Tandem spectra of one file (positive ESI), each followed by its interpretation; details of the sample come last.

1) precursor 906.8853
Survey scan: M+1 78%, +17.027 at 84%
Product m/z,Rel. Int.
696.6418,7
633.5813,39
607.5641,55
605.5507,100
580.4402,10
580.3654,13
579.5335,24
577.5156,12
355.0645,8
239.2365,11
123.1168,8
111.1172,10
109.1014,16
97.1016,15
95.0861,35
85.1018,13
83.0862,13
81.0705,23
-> By mass alone: 111.1172 C8H15+, 109.1014 C8H13+, 97.1016 C7H13+, 95.0861 C7H11+, 85.1018 C6H13+, 83.0862 C6H11+, 81.0705 C6H9+. Observed at 17.3 min. Energy setting: 25.

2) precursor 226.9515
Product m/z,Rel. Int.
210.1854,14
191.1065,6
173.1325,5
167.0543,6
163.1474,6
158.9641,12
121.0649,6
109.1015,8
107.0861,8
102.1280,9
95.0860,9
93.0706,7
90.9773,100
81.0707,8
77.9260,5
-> Probably not a sample metabolite as such: salt cluster ion, C3HO4F3Na3+. The spectrum may be mixed. Observed at 18.0 min. Energy setting: 25.

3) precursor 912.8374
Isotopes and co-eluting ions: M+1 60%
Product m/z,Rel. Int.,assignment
653.5505,14,
639.5712,40,
625.5237,7,
611.5417,8,C41H71O3+
591.5728,6,C39H75O3+
565.5567,42,C37H73O3+
537.5242,34,
159.1176,6,C12H15+
131.0860,6,C10H11+
121.1013,6,C9H13+
113.1333,8,C8H17+
109.1019,10,C8H13+
99.1173,17,C7H15+
97.1016,11,C7H13+
95.0863,16,C7H11+
85.1019,100,C6H13+
83.0864,10,C6H11+
81.0707,14,C6H9+
-> C59H110NO5+; most likely C59H106O5 as [M+NH4]+. No structure assigned. Likely class: Glycerolipids. Observed at 16.9 min. Energy setting: 25.

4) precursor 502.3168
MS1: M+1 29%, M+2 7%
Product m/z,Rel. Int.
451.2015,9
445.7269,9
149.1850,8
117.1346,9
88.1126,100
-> By mass alone: 88.1126 C5H14N+. Candidate ion formulas, none certain: C29H44NO6+, score 0.43. Observed at 19.0 min. Energy setting: 25.

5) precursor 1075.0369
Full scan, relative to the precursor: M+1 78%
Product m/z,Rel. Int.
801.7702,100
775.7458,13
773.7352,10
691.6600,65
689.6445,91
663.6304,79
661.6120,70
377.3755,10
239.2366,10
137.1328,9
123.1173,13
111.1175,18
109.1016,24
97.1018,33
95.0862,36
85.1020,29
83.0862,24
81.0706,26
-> Tentative composition C69H136NO6+. Observed at 18.1 min. Energy setting: 25.

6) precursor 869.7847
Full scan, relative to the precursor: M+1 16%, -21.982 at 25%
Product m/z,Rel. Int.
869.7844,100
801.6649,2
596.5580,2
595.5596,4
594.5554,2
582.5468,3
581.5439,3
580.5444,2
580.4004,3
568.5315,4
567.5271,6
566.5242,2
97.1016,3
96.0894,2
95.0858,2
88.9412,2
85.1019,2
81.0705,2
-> By mass alone: 97.1016 C7H13+, 95.0858 C7H11+, 85.1019 C6H13+, 81.0705 C6H9+. Observed at 17.0 min. Energy setting: 25.

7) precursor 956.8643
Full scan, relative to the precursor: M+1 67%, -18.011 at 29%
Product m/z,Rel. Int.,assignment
683.5964,57,C43H80NaO4+
657.5825,52,C41H78NaO4+
655.5665,100,C41H76NaO4+
633.5826,24,
629.5505,20,C39H74NaO4+
605.5511,46,
579.5353,69,C35H72NaO4+
343.2998,22,C22H40NaO+
135.1168,18,C10H15+
123.1171,26,C9H15+
121.1015,29,C9H13+
109.1016,40,C8H13+
107.0861,17,C8H11+
97.1017,33,C7H13+
95.0861,69,C7H11+
85.1019,32,C6H13+
83.0862,35,C6H11+
81.0707,55,C6H9+
-> Tentative composition C59H115NNaO6+. Another ion of the same compound would help confirm this. Observed at 17.0 min. Energy setting: 25.

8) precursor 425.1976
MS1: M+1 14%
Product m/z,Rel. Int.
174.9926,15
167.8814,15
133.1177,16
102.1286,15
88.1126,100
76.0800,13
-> By mass alone: 102.1286 C6H16N+, 88.1126 C5H14N+. Observed at 20.2 min. Energy setting: 25.

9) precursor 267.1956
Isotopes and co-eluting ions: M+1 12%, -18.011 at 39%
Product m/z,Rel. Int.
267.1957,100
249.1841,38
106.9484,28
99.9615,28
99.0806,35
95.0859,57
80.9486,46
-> Tentative composition C16H27O3+. Observed at 18.6 min. Energy setting: 25.

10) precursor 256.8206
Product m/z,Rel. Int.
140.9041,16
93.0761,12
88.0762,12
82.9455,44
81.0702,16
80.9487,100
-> Likely inorganic or metal-containing ion. Observed at 20.4 min. Energy setting: 25.

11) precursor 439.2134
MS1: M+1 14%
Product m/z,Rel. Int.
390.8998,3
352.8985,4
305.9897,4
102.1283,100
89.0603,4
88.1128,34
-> By mass alone: 102.1283 C6H16N+, 88.1128 C5H14N+. Candidate ion formulas, none certain: C27H27N4O2+, score 0.08. Observed at 19.7 min. Energy setting: 25.

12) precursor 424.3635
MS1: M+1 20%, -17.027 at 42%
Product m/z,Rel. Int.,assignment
390.7405,36,
311.1796,32,
273.9134,30,
265.7284,35,
239.1491,100,C10H23O6+
133.0858,75,
89.0603,72,
-> Likely Laureth-5, CCCCCCCCCCCCOCCOCCOCCOCCOCCO or a close isomer (C22H46O6, [M+NH4]+). Observed at 19.1 min. Energy setting: 25.
Possible structures for C22H46O6 [M+NH4]+ (probability): Laureth-5, CCCCCCCCCCCCOCCOCCOCCOCCOCCO, p=49%; CCCCCCCCCCC(C)OCCOCCOCCOCCOCCO, p=6%; none of these, p=45%

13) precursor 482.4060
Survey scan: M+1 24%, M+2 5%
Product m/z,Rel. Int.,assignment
442.1524,13,
363.2167,14,
344.0678,13,
283.1760,64,C12H27O7+
230.8448,11,
193.8014,11,
177.1125,26,
156.0809,13,
138.1363,14,
133.0864,70,
89.0603,100,
-> Tentatively CCCCCCCCCCCCCOCCOCCOCCOCCOCCOCCO or a related isomer (C25H52O7, [M+NH4]+). Observed at 18.9 min. Energy setting: 25.
Possible structures for C25H52O7 [M+NH4]+ (probability): CCCCCCCCCCCCCOCCOCCOCCOCCOCCOCCO, p=31%; none of these, p=69%

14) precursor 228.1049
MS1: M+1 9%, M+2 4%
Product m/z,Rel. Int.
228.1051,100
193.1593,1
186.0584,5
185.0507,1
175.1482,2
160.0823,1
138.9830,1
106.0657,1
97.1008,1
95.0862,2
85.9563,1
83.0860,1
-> Precursor loses C3H6 to 186.0584. By mass alone: 106.0657 C7H8N+, 95.0862 C7H11+, 83.0860 C6H11+. Observed at 20.3 min. Energy setting: 25.

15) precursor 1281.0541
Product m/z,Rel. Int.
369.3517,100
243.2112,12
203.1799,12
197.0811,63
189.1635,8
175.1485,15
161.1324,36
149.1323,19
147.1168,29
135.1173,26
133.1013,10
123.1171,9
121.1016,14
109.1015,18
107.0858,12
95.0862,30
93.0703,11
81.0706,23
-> By mass alone: 135.1173 C10H15+, 133.1013 C10H13+, 123.1171 C9H15+, 121.1016 C9H13+, 109.1015 C8H13+, 107.0858 C8H11+, 95.0862 C7H11+, 93.0703 C7H9+, 81.0706 C6H9+. Observed at 17.6 min. Energy setting: 25.

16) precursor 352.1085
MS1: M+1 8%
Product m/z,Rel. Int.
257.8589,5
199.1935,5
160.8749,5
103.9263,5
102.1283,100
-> By mass alone: 102.1283 C6H16N+. Candidate ion formulas, none certain: C9H22NO13+, score 0.38. Observed at 18.3 min. Energy setting: 25.

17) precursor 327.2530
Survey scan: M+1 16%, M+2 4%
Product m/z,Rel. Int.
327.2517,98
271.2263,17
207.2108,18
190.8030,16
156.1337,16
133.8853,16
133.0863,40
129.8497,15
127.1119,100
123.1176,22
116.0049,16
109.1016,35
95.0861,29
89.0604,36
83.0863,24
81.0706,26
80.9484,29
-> Candidate ion formulas, none certain: C19H35O4+, score 0.85. Top candidate: [M+H]+ of C19H34O4. Under C19H35O4+: assigned ions: 207.2108 C15H27+, 127.1119 C8H15O+, 123.1176 C9H15+, 109.1016 C8H13+, 95.0861 C7H11+, 83.0863 C6H11+, 81.0706 C6H9+. Observed at 20.1 min. Energy setting: 25.

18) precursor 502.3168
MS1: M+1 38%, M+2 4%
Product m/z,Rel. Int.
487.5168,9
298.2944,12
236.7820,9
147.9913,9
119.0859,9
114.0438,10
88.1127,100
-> By mass alone: 119.0859 C9H11+, 88.1127 C5H14N+. Observed at 19.6 min. Energy setting: 25.

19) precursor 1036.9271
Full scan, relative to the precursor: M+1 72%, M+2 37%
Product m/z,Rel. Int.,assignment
763.6639,46,C51H87O4+
737.6456,34,C49H85O4+
661.6128,100,
653.5486,68,
633.5804,30,
605.5544,26,C39H73O4+
341.2830,31,
133.1012,22,C10H13+
131.0859,23,C10H11+
123.1170,29,C9H15+
121.1017,28,C9H13+
109.1017,56,C8H13+
97.1018,37,C7H13+
95.0861,85,C7H11+
93.0704,21,C7H9+
85.1020,29,C6H13+
83.0863,53,C6H11+
81.0706,64,C6H9+
-> The ion is C67H122NO6+. Observed at 17.2 min. Energy setting: 25.

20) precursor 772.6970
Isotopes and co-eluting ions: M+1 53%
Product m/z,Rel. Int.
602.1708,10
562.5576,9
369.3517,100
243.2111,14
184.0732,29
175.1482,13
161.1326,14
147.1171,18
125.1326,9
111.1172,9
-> The ion is C53H90NO2+. Observed at 17.0 min. Energy setting: 25.

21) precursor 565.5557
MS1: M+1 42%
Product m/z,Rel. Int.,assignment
565.5571,58,precursor
336.9034,2,
244.2117,2,
239.2381,3,
169.1955,2,
155.1794,3,
141.1641,4,
127.1486,4,
113.1328,8,C8H17+
111.1172,3,
109.1015,4,C8H13+
99.1175,16,C7H15+
97.1020,6,C7H13+
95.0862,5,C7H11+
85.1019,100,C6H13+
83.0862,7,C6H11+
81.0708,5,C6H9+
-> Tentative composition C37H73O3+. A better scan would help confirm this. Observed at 17.3 min. Energy setting: 25.

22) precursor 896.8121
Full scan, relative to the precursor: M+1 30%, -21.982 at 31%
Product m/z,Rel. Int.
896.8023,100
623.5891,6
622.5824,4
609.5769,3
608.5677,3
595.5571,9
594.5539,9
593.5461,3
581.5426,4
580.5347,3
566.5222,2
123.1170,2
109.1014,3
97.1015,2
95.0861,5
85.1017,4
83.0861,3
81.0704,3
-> By mass alone: 123.1170 C9H15+, 109.1014 C8H13+, 97.1015 C7H13+, 95.0861 C7H11+, 85.1017 C6H13+, 83.0861 C6H11+, 81.0704 C6H9+. Observed at 17.2 min. Energy setting: 25.

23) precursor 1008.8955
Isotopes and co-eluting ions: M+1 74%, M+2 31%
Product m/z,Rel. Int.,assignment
735.6267,42,
709.6134,100,
707.5944,25,
681.5814,45,
631.5635,24,
605.5509,75,
603.5316,38,
577.5206,53,C37H69O4+
135.1169,38,C10H15+
123.1171,24,C9H15+
121.1016,39,C9H13+
109.1016,51,C8H13+
107.0861,22,C8H11+
97.1017,42,C7H13+
95.0862,92,C7H11+
93.0707,29,C7H9+
83.0863,41,C6H11+
81.0706,65,C6H9+
-> The ion is C65H118NO6+. Observed at 16.9 min. Energy setting: 25.

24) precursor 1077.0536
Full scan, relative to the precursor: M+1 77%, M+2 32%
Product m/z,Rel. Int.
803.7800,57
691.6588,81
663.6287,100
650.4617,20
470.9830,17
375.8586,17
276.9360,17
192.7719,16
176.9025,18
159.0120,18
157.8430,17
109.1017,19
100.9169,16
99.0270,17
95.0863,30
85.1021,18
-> By mass alone: 109.1017 C8H13+, 95.0863 C7H11+. Observed at 18.3 min. Energy setting: 25.

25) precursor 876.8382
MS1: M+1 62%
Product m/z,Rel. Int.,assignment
603.5463,61,
591.5696,29,
577.5246,82,
528.0512,17,
354.3337,21,
211.7581,16,
135.1167,17,C10H15+
132.8922,17,
111.1172,30,C8H15+
109.1019,28,C8H13+
97.1018,58,C7H13+
95.0861,47,C7H11+
85.1019,100,C6H13+
83.0861,37,C6H11+
81.0702,34,C6H9+
-> C56H110NO5+; most likely C56H106O5 as [M+NH4]+. No structure assigned. Observed at 17.1 min. Energy setting: 25.

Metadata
Mass spectrometer: Thermo Q Exactive Orbitrap
Run type: pooled QC
Method: positive ion mode
This injection: chromatography: Reversed phase; ACQUITY UPLC CSH C18 (150 x 2.1mm,1.7um); sample source: Renal cancer cells (RCC4) Factor Value[Ion
Data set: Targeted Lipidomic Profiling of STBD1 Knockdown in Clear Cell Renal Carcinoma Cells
